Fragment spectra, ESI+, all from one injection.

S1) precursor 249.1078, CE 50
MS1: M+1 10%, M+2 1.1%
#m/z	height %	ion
56.049	25.9	C3H6N+ loss of C6H11NO6
57.033	3.2
58.065	5.2	C3H8N+ loss of C6H9NO6
74.060	100.0	C3H8NO+ loss of C6H9NO5
84.044	33.6	C4H6NO+ loss of C5H11NO5
102.055	10.7	C4H8NO2+ loss of C5H9NO4
130.050	17.0	C5H8NO3+ loss of C4H9NO3
148.060	30.4	C5H10NO4+ loss of C4H7NO2
170.045	4.0
ID: [M+H]+ of C9H16N2O6; probably Thr-Glu, CC(O)C(N)C(=O)NC(CCC(=O)O)C(=O)O or a near isomer. Class: Carboxylic acids and derivatives. (p = 0.72). It comes off at 11.6 min.
Chance of each structure for C9H16N2O6 [M+H]+: Thr-Glu, CC(O)C(N)C(=O)NC(CCC(=O)O)C(=O)O, p=0.72; something else, p=0.28

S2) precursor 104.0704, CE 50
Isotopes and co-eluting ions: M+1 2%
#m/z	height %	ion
56.049	100.0	C3H6N+ loss of CH4O2
57.033	7.0	C3H5O+ loss of CH5NO
58.065	6.5	C3H8N+ loss of CH2O2
61.011	55.8
74.060	6.8	C3H8NO+ loss of CH2O
87.044	3.4
104.071	6.6	precursor
ID: C4H10NO2+; most likely C4H9NO2 as [M+H]+. No structure assigned. (p = 0.86). It comes off at 11.6 min.
Chance of each structure for C4H9NO2 [M+H]+: (3-aminooxetan-3-yl)methanol, NC1(CO)COC1, p=0.11; something else, p=0.89

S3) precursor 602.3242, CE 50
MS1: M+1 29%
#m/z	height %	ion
68.049	16.7	C4H6N+
70.065	85.0	C4H8N+
84.081	14.3	C5H10N+
86.060	100.0	C4H8NO+
86.096	54.4	C5H12N+
115.086	26.3	C5H11N2O+
116.071	15.4	C5H10NO2+
143.081	33.3	C6H11N2O2+
143.117	17.0	C7H15N2O+
158.092	25.7	C6H12N3O2+
171.076	23.1	C7H11N2O3+
175.119	20.5	C6H15N4O2+
415.191	39.2	C14H25N9O6+•
602.323	58.9	precursor
ID: C24H44N9O9+; most likely C24H43N9O9 as [M+H]+. No structure assigned. (p = 0.85). It comes off at 11.6 min.

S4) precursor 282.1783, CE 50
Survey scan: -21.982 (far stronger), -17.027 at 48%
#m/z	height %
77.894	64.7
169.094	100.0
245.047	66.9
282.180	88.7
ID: Ion formula probably C12H25N3NaO3+. A better scan would help confirm this. It comes off at 11.6 min.

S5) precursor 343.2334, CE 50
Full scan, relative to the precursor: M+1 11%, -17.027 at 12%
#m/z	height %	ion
70.065	65.6	C4H8N+
72.081	24.5	C4H10N+
84.081	100.0	C5H10N+
95.024	7.0	C4H3N2O+
116.071	18.3	C5H10NO2+
129.102	92.3	C6H13N2O+
148.898	7.7
230.809	6.2
ID: Tentatively Lys-Val-Pro, CC(C)C(NC(=O)C(N)CCCCN)C(=O)N1CCCC1C(=O)O or a related isomer (C16H30N4O4, [M+H]+). Class: Carboxylic acids and derivatives. (p = 0.50). It comes off at 11.6 min.
Chance of each structure for C16H30N4O4 [M+H]+: Lys-Val-Pro, CC(C)C(NC(=O)C(N)CCCCN)C(=O)N1CCCC1C(=O)O, p=0.38; Val-Lys-Pro, CC(C)C(N)C(=O)NC(CCCCN)C(=O)N1CCCC1C(=O)O, p=0.03; something else, p=0.59

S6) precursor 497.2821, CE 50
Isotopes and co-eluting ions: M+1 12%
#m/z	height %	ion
70.065	100.0	C4H8N+
141.102	15.3	C7H13N2O+
255.144	6.7
296.865	5.5
312.168	7.5
445.685	5.7
497.282	32.4	precursor
ID: Tentatively Enterostatin, CC(N)C(=O)N1CCCC1C(=O)NCC(=O)N1CCCC1C(=O)NC(CCCNC(=N)N)C(=O)O or a related isomer (C21H36N8O6, [M+H]+). Class: Polypeptides. (p = 0.63). It comes off at 11.6 min.
Chance of each structure for C21H36N8O6 [M+H]+: Enterostatin, CC(N)C(=O)N1CCCC1C(=O)NCC(=O)N1CCCC1C(=O)NC(CCCNC(=N)N)C(=O)O, p=0.63; CC(NC(=O)C1CCCN1)C(=O)NCC(=O)N1CCCC1C(=O)NC(CCCNC(=N)N)C(=O)O (in silico), p=0.03; something else, p=0.34

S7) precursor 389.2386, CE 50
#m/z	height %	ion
60.055	20.5
69.070	13.5	C5H9+
70.065	74.8	C4H8N+
74.060	25.3	C3H8NO+
84.081	33.9	C5H10N+
86.096	100.0	C5H12N+
112.087	9.4	C5H10N3+
115.087	14.4	C5H11N2O+
116.071	22.5	C5H10NO2+
129.102	12.0	C6H13N2O+
158.092	23.4	C6H12N3O2+
175.119	64.1	C6H15N4O2+
259.140	19.5	C10H19N4O4+ loss of C7H14O2
276.166	10.2
ID: C17H33N4O6+; most likely C17H32N4O6 as [M+H]+. No structure assigned. Class: Polypeptides. A better scan would help confirm this. (p = 0.93) The spectrum may be mixed. It comes off at 11.6 min.
Chance of each structure for C17H32N4O6 [M+H]+: Lys-Ile-Glu, CCC(C)C(NC(=O)C(N)CCCCN)C(=O)NC(CCC(=O)O)C(=O)O, p=0.27; Lys-Leu-Glu, CC(C)CC(NC(=O)C(N)CCCCN)C(=O)NC(CCC(=O)O)C(=O)O, p=0.10; something else, p=0.63

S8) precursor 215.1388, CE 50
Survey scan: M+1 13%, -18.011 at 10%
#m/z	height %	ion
70.065	100.0	C4H8N+ loss of C6H11NO3
72.081	2.8
215.139	3.3	precursor
ID: [M+H]+ of C10H18N2O3; probably H-Pro-Val-OH, CC(C)C(NC(=O)C1CCCN1)C(=O)O or a near isomer. Class: Carboxylic acids and derivatives. (p = 0.78). It comes off at 11.6 min.
Chance of each structure for C10H18N2O3 [M+H]+: H-Pro-Val-OH, CC(C)C(NC(=O)C1CCCN1)C(=O)O, p=0.78; something else, p=0.22

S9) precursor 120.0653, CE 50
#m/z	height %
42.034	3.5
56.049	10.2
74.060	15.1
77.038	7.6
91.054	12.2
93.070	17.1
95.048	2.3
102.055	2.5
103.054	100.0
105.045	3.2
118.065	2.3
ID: C4H10NO3+; most likely C4H9NO3 as [M+H]+. No structure assigned. The spectrum may be mixed. It comes off at 11.6 min.

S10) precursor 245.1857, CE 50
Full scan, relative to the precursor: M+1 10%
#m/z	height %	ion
69.070	8.0	C5H9+ loss of C7H16N2O3
70.065	52.5	C4H8N+ loss of C8H17NO3
86.096	100.0	C5H12N+ loss of C7H13NO3
116.895	3.7
ID: Tentatively H-Leu-Ile-OH, CCC(C)C(NC(=O)C(N)CC(C)C)C(=O)O or a related isomer (C12H24N2O3, [M+H]+). Class: Carboxylic acids and derivatives. (p = 0.58). It comes off at 11.6 min.

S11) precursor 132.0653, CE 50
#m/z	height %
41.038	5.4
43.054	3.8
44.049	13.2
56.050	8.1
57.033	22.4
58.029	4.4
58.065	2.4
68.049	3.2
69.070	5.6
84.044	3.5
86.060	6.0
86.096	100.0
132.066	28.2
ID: The ion is C5H10NO3+. Some main peaks are unassigned, so the spectrum may be mixed. The spectrum may be mixed. It comes off at 11.6 min.

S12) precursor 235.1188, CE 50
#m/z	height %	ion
70.065	43.8	C4H8N+ pyrrolinium (proline/pyrrolidine immonium)
82.053	19.6
93.121	10.8
110.071	100.0	C5H8N3+ histidine immonium
162.104	12.7
235.118	69.2	precursor
ID: [M+H]+ of C11H14N4O2, probably Cyclo(his-pro), O=C1C(Cc2cnc[nH]2)N=C(O)C2CCCN12. Class: Carboxylic acids and derivatives. (p = 0.85). It comes off at 11.6 min.
Chance of each structure for C11H14N4O2 [M+H]+: Cyclo(his-pro), O=C1C(Cc2cnc[nH]2)N=C(O)C2CCCN12, p=0.85; something else, p=0.15

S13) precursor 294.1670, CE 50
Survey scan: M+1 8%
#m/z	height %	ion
70.065	25.0	C4H8N+
83.060	27.9	C4H7N2+
84.080	71.7	C5H10N+
110.071	67.7	C5H8N3+ loss of C7H12N4O2
120.081	14.2	C8H10N+ loss of C4H10N6O2
155.081	15.8	C7H11N2O2+ loss of C5H9N5
190.098	15.2	C10H12N3O+ loss of C2H8N4O
207.088	17.4	C9H11N4O2+ loss of C3H9N3
207.124	33.1	C10H15N4O+ loss of C2H5N3O
234.134	13.5	C11H16N5O+ loss of CH4N2O
235.118	100.0	C11H15N4O2+ loss of CH5N3
249.145	12.1	C11H17N6O+ loss of CH3NO
277.142	34.7
294.167	33.2	precursor
ID: Ion formula probably C12H20N7O2+. (p = 0.62). It comes off at 11.6 min.

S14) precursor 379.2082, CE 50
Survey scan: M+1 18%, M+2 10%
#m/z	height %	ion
60.056	15.0
70.065	100.0	C4H8N+
112.087	16.3	C5H10N3+
120.081	8.8	C8H10N+
232.140	11.6	C8H18N5O3+ loss of C9H9NO
373.181	6.5
379.213	10.2	precursor
ID: Tentatively Arg-Gly-Phe, NC(N)=NCCCC(N)C(=O)NCC(=O)NC(Cc1ccccc1)C(=O)O or a related isomer (C17H26N6O4, [M+H]+). Class: Polypeptides. (p = 0.66). It comes off at 11.6 min.
Chance of each structure for C17H26N6O4 [M+H]+: Arg-Gly-Phe, NC(N)=NCCCC(N)C(=O)NCC(=O)NC(Cc1ccccc1)C(=O)O, p=0.66; something else, p=0.34

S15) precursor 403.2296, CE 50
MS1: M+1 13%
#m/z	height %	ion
60.056	16.9
70.065	100.0	C4H8N+
71.050	10.0	C4H7O+
83.102	10.2
86.096	26.0	C5H12N+
88.038	10.8	C3H6NO2+
112.087	11.6	C5H10N3+
116.071	10.0	C5H10NO2+
158.093	13.8	C6H12N3O2+
175.119	29.7	C6H15N4O2+
285.860	11.4
290.146	27.8	C10H20N5O5+ loss of C6H11NO
403.232	13.9	precursor
ID: Tentatively leucylaspartylarginine, CC(C)CC(N)C(=O)NC(CC(=O)O)C(=O)NC(CCCN=C(N)N)C(=O)O or a related isomer (C16H30N6O6, [M+H]+). Class: Polypeptides. (p = 0.52). It comes off at 11.6 min.

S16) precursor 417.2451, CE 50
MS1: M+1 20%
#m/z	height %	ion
60.055	12.0
70.065	100.0	C4H8N+
71.049	6.4	C4H7O+
84.044	7.0	C4H6NO+
86.096	14.1	C5H12N+
98.060	4.3	C5H8NO+
112.087	19.7	C5H10N3+
115.087	4.9	C5H11N2O+
183.149	5.3	C10H19N2O+
225.171	15.5	C11H21N4O+ loss of C6H12N2O5
271.176	4.7	C12H23N4O3+ loss of C5H10N2O3
304.162	5.0	C11H22N5O5+ loss of C6H11NO
400.221	6.7
417.245	17.3	precursor
ID: Tentatively Arg-Ile-Glu, CCC(C)C(NC(=O)C(N)CCCN=C(N)N)C(=O)NC(CCC(=O)O)C(=O)O or a related isomer (C17H32N6O6, [M+H]+). (p = 0.51). It comes off at 11.7 min.
Chance of each structure for C17H32N6O6 [M+H]+: Arg-Ile-Glu, CCC(C)C(NC(=O)C(N)CCCN=C(N)N)C(=O)NC(CCC(=O)O)C(=O)O, p=0.10; something else, p=0.90

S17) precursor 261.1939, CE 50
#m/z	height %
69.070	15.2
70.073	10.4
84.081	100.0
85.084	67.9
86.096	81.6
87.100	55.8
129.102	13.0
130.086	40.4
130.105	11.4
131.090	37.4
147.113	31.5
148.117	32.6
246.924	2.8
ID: Low-mass fragments fit 147.113 C6H15N2O2+, 130.086 C6H12NO2+, 129.102 C6H13N2O+, 86.096 C5H12N+, 84.081 C5H10N+, 69.070 C5H9+. Possible markers: 86.096 (leucine or isoleucine immonium), 84.081 (lysine or pipecolate immonium). Formula: undetermined. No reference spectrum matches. The spectrum may be mixed. It comes off at 11.7 min.

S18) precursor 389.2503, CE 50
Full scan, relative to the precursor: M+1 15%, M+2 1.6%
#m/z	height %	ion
60.056	20.5
69.070	14.4	C5H9+
70.065	65.3	C4H8N+
74.060	27.0	C3H8NO+
84.081	12.8	C5H10N+
86.096	100.0	C5H12N+
112.087	10.2	C5H10N3+
115.087	12.9	C5H11N2O+
116.071	24.0	C5H10NO2+
158.092	24.5	C6H12N3O2+
175.119	62.4	C6H15N4O2+
187.144	9.2	C9H19N2O2+
259.140	22.6	C10H19N4O4+ loss of C6H14N2O
389.250	47.9	precursor
ID: Tentatively Ile-Thr-Arg, CCC(C)C(N)C(=O)NC(C(=O)NC(CCCN=C(N)N)C(=O)O)C(C)O or a related isomer (C16H32N6O5, [M+H]+). Class: Polypeptides. (p = 0.52). It comes off at 11.7 min.
Chance of each structure for C16H32N6O5 [M+H]+: Ile-Thr-Arg, CCC(C)C(N)C(=O)NC(C(=O)NC(CCCN=C(N)N)C(=O)O)C(C)O, p=0.33; leucylthreonylarginine, CC(C)CC(N)C(=O)NC(C(=O)NC(CCCN=C(N)N)C(=O)O)C(C)O, p=0.03; something else, p=0.64

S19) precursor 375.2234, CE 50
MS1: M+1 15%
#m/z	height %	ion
56.049	3.0
69.070	3.1
70.065	9.8	C4H8N+
84.081	100.0	C5H10N+
86.096	19.3	C5H12N+
101.107	3.8
112.087	2.0
129.102	37.4	C6H13N2O+
130.086	4.8	C6H12NO2+
147.113	3.1
152.143	2.1
197.165	5.2	C11H21N2O+ loss of C5H10N2O5
262.141	4.3
375.229	2.6
ID: C16H31N4O6+; most likely C16H30N4O6 as [M+H]+. No structure assigned. (p = 0.98). It comes off at 11.7 min.
Chance of each structure for C16H30N4O6 [M+H]+: isoleucylaspartyllysine, CCC(C)C(N)C(=O)NC(CC(=O)O)C(=O)NC(CCCCN)C(=O)O, p=0.24; leucylaspartyllysine, CC(C)CC(N)C(=O)NC(CC(=O)O)C(=O)NC(CCCCN)C(=O)O, p=0.07; something else, p=0.69

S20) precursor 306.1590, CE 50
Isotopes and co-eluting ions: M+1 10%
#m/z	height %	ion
56.049	27.6	C3H6N+
60.055	23.7
61.011	12.8	C2H5S+
70.065	100.0	C4H8N+
104.053	16.6	C4H10NS+
112.087	13.0	C5H10N3+ loss of C6H14N2O3S
116.070	8.0	C5H10NO2+ loss of C6H14N4OS
130.097	4.5	C5H12N3O+ loss of C6H12N2O2S
158.092	6.5	C6H12N3O2+ loss of C5H12N2OS
174.069	4.3	C6H12N3OS+ loss of C5H12N2O2
175.119	28.8	C6H15N4O2+ loss of C5H9NOS
247.110	3.3
289.133	7.5	C11H21N4O3S+ loss of NH3
306.160	10.6	precursor
ID: Tentatively methionylarginine, CSCCC(N)C(=O)NC(CCCNC(=N)N)C(=O)O or a related isomer (C11H23N5O3S, [M+H]+). Class: Carboxylic acids and derivatives. (p = 0.51). It comes off at 11.7 min.
Chance of each structure for C11H23N5O3S [M+H]+: methionylarginine, CSCCC(N)C(=O)NC(CCCNC(=N)N)C(=O)O, p=0.20; Arginylmethionine, CSCCC(NC(=O)C(N)CCCNC(=N)N)C(=O)O, p=0.10; something else, p=0.70

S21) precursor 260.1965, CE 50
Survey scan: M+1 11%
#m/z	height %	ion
69.070	13.8	C5H9+ loss of C7H17N3O3
84.081	100.0	C5H10N+ loss of C7H16N2O3
86.096	74.0	C5H12N+ loss of C7H14N2O3
129.102	17.1	C6H13N2O+ loss of C6H13NO2
130.086	42.1	C6H12NO2+ loss of C6H14N2O
147.113	39.2	C6H15N2O2+ loss of C6H11NO
260.197	3.6	precursor
ID: Tentatively H-Lys-Leu-OH, CC(C)CC(NC(=O)C(N)CCCCN)C(=O)O or a related isomer (C12H25N3O3, [M+H]+). Class: Carboxylic acids and derivatives. (p = 0.55). It comes off at 11.7 min.
Chance of each structure for C12H25N3O3 [M+H]+: H-Lys-Leu-OH, CC(C)CC(NC(=O)C(N)CCCCN)C(=O)O, p=0.55; Lysyl-Isoleucine, CCC(C)C(NC(=O)C(N)CCCCN)C(=O)O, p=0.04; something else, p=0.41

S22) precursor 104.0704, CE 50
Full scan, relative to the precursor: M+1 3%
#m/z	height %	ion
56.049	100.0	C3H6N+ loss of CH4O2
57.033	6.7	C3H5O+ loss of CH5NO
58.065	5.7	C3H8N+ loss of CH2O2
61.011	52.8
74.060	6.7	C3H8NO+ loss of CH2O
95.068	2.5
104.071	5.2	precursor
ID: C4H10NO2+; most likely C4H9NO2 as [M+H]+. No structure assigned. (p = 0.86). It comes off at 11.7 min.
Chance of each structure for C4H9NO2 [M+H]+: (3-aminooxetan-3-yl)methanol, NC1(CO)COC1, p=0.11; something else, p=0.89

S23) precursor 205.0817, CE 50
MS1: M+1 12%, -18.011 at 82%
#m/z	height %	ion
66.970	53.0
70.029	89.8	C3H4NO+ loss of C4H9NO4
74.024	83.2	C2H4NO2+ loss of C5H9NO3
90.055	100.0	C3H8NO2+ loss of C4H5NO3
147.952	50.7
ID: Ion formula probably C7H13N2O5+. (p = 0.89). It comes off at 11.7 min.
Chance of each structure for C7H12N2O5 [M+H]+: aspartylalanine, CC(NC(=O)C(N)CC(=O)O)C(=O)O, p=0.08; beta-aspartyl-alanine, CC(NC(=O)CC(N)C(=O)O)C(=O)O, p=0.06; O=C(O)CCNC(=O)CNC(=O)CO (in silico), p=0.04; something else, p=0.82

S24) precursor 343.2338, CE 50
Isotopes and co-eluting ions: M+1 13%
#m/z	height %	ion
70.065	71.6	C4H8N+
72.081	29.3	C4H10N+
84.081	100.0	C5H10N+
110.900	6.7
116.071	14.1	C5H10NO2+
129.102	81.1	C6H13N2O+
175.119	9.4	C6H15N4O2+ loss of C10H16O2
180.823	7.3
ID: Tentatively Lys-Val-Pro, CC(C)C(NC(=O)C(N)CCCCN)C(=O)N1CCCC1C(=O)O or a related isomer (C16H30N4O4, [M+H]+). Class: Carboxylic acids and derivatives. (p = 0.50). It comes off at 11.7 min.
Chance of each structure for C16H30N4O4 [M+H]+: Lys-Val-Pro, CC(C)C(NC(=O)C(N)CCCCN)C(=O)N1CCCC1C(=O)O, p=0.38; Val-Lys-Pro, CC(C)C(N)C(=O)NC(CCCCN)C(=O)N1CCCC1C(=O)O, p=0.03; something else, p=0.59

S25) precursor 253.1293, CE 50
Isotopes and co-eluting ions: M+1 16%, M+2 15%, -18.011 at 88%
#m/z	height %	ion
56.050	9.0	C3H6N+ loss of C8H11N3O3
70.065	32.0	C4H8N+ loss of C7H9N3O3
74.060	6.5	C3H8NO+ loss of C8H9N3O2
83.060	10.4	C4H7N2+ loss of C7H10N2O3
88.039	7.8	C3H6NO2+ loss of C8H11N3O
93.045	6.0	C5H5N2+ loss of C6H12N2O3
110.071	100.0	C5H8N3+ loss of C6H9NO3
156.077	23.9	C6H10N3O2+ loss of C5H7NO
235.119	10.3	C11H15N4O2+ loss of H2O
ID: [M+H]+ of C11H16N4O3; probably Pro-His, O=C(O)C(Cc1cnc[nH]1)NC(=O)C1CCCN1 or a near isomer. Class: Carboxylic acids and derivatives. (p = 0.76). It comes off at 11.7 min.
Chance of each structure for C11H16N4O3 [M+H]+: Pro-His, O=C(O)C(Cc1cnc[nH]1)NC(=O)C1CCCN1, p=0.76; something else, p=0.24

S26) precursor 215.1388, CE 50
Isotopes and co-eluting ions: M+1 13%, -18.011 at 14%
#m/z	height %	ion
70.065	100.0	C4H8N+ loss of C6H11NO3
72.081	2.4
215.140	2.0	precursor
ID: [M+H]+ of C10H18N2O3; probably H-Pro-Val-OH, CC(C)C(NC(=O)C1CCCN1)C(=O)O or a near isomer. Class: Carboxylic acids and derivatives. (p = 0.78). It comes off at 11.7 min.
Chance of each structure for C10H18N2O3 [M+H]+: H-Pro-Val-OH, CC(C)C(NC(=O)C1CCCN1)C(=O)O, p=0.78; something else, p=0.22

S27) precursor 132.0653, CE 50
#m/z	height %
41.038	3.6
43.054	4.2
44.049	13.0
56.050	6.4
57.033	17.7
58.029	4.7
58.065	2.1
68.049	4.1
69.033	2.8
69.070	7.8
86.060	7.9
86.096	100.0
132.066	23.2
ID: The ion is C5H10NO3+. Some main peaks are unassigned, so the spectrum may be mixed. The spectrum may be mixed. It comes off at 11.7 min.

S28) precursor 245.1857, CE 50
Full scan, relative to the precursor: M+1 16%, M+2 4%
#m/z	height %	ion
69.070	5.7	C5H9+ loss of C7H16N2O3
70.065	56.1	C4H8N+ loss of C8H17NO3
84.081	5.1	C5H10N+ loss of C7H15NO3
86.096	100.0	C5H12N+ loss of C7H13NO3
186.973	3.9
ID: Tentatively H-Leu-Ile-OH, CCC(C)C(NC(=O)C(N)CC(C)C)C(=O)O or a related isomer (C12H24N2O3, [M+H]+). Class: Carboxylic acids and derivatives. (p = 0.57). It comes off at 11.7 min.

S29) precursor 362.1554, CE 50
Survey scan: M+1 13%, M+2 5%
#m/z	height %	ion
69.070	14.3	C5H9+
70.029	21.4	C3H4NO+
72.081	40.9	C4H10N+
74.024	9.6	C2H4NO2+
84.044	16.2	C4H6NO+
84.081	24.9	C5H10N+
86.096	100.0	C5H12N+
88.039	15.3	C3H6NO2+
129.102	17.8	C6H13N2O+
134.045	23.3	C4H8NO4+
148.060	7.7	C5H10NO4+
203.068	6.2
249.070	23.6
263.089	10.5
ID: Tentatively Leu-Asp-Asp, CC(C)CC(N)C(=O)NC(CC(=O)O)C(=O)NC(CC(=O)O)C(=O)O or a related isomer (C14H23N3O8, [M+H]+). (p = 0.51). It comes off at 11.7 min.
Chance of each structure for C14H23N3O8 [M+H]+: Ile-Asp-Asp, CCC(C)C(N)C(=O)NC(CC(=O)O)C(=O)NC(CC(=O)O)C(=O)O, p=0.07; Leu-Asp-Asp, CC(C)CC(N)C(=O)NC(CC(=O)O)C(=O)NC(CC(=O)O)C(=O)O, p=0.05; something else, p=0.88

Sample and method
Source: Escherichia coli
Instrument: Thermo Orbitrap Exploris 240
Time: 2 h
Material: culture supernatant
Treatment: untreated growth control
Strain: clinical isolate
Sample: sample source: E coli bacteria medium supernatant
Dataset: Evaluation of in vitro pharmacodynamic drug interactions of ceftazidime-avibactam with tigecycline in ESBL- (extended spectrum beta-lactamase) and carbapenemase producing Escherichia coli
